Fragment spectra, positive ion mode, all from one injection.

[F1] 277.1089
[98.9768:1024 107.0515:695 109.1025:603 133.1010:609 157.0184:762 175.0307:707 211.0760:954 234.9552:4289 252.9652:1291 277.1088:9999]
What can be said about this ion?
By mass alone: 109.1025 C8H13+. No formula scored well. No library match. Eluted at 233 s.

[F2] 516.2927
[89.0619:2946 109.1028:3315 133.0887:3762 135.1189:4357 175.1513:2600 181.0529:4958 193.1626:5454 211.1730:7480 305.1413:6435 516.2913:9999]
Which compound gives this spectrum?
By mass alone: 109.1028 C8H13+. No formula scored well. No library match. Eluted at 236 s.

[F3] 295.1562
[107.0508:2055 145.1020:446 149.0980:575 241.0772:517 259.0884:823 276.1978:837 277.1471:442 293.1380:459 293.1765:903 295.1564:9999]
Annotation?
Mass differences fit H2O to 277.1471, C6H10O4 to 149.0980. No formula scored well. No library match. Eluted at 237 s.

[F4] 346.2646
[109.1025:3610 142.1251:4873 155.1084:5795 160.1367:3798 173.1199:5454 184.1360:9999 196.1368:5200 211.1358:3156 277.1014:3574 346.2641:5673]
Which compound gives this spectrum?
By mass alone: 155.1084 C9H15O2+, 109.1025 C8H13+. No formula scored well. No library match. Eluted at 240 s.

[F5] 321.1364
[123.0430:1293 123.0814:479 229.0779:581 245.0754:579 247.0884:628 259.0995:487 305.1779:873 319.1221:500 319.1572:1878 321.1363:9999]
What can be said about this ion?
No formula scored well. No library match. Eluted at 242 s.

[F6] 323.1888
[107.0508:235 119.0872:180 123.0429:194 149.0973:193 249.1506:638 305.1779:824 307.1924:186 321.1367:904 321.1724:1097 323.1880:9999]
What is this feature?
Tentative composition C18H27O5+. The call may need more than this one scan. Eluted at 244 s.
Annotated peaks: 107.0508 C7H7O+; 119.0872 C9H11+; 123.0429 C7H7O2+; 149.0973 C10H13O+; 249.1506 C15H21O3+; 305.1779 C18H25O4+; 323.1880 precursor

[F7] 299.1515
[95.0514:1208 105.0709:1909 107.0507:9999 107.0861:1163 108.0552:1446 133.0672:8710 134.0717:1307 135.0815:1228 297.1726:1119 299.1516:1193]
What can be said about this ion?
No formula scored well. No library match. Eluted at 245 s.

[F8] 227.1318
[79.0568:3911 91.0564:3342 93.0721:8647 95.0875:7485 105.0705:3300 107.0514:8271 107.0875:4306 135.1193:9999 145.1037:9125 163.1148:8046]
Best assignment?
Mass differences fit CH2O2 + H2O to 163.1148, C5H8O4 to 95.0875. By mass alone: 107.0875 C8H11+, 105.0705 C8H9+, 95.0875 C7H11+. No formula scored well. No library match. Eluted at 246 s.

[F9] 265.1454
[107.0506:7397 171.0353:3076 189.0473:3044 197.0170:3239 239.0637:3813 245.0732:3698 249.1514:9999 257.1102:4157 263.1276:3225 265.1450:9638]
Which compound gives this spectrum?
Tentative composition C15H21O4+. Much of the strong signal is not assigned to this ion. Eluted at 249 s.

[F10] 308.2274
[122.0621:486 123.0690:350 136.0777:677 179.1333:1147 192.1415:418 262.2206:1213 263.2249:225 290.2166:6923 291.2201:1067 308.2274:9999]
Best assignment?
Mass differences fit H2O to 290.2166, CH2O2 to 262.2206. No formula scored well. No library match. Eluted at 251 s.

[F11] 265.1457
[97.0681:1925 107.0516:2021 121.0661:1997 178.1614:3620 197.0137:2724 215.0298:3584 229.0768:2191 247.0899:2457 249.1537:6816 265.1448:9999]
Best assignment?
Tentative composition C15H21O4+. A better scan would help confirm this. Much of the strong signal is not assigned to this ion. Eluted at 251 s.

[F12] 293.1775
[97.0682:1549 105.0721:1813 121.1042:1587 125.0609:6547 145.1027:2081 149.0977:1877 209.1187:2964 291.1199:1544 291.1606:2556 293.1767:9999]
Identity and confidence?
Ranked ion formulas (unconfirmed): C14H29O4S+ 0.15. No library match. Eluted at 260 s.

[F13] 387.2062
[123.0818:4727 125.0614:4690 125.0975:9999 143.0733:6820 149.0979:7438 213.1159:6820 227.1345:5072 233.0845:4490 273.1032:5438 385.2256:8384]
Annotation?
By mass alone: 125.0614 C7H9O2+. No formula scored well. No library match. Eluted at 261 s.

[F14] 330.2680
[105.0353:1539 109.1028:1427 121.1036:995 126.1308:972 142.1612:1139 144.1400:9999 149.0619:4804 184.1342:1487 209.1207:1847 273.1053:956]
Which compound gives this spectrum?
Composition C18H36NO4+; not identified further. A better scan would help confirm this. Eluted at 263 s.
Annotated peaks: 105.0353 C7H5O+; 109.1028 C8H13+; 144.1400 C8H18NO+; 184.1342 C10H18NO2+

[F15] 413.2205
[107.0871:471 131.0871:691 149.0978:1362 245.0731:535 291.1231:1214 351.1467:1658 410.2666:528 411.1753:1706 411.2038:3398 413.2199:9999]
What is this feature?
By mass alone: 107.0871 C8H11+. No formula scored well. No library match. Eluted at 264 s.

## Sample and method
Acquired on: impact
Study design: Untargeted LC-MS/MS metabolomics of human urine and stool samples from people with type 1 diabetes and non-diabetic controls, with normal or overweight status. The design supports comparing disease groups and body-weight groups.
Run type: blank
Method: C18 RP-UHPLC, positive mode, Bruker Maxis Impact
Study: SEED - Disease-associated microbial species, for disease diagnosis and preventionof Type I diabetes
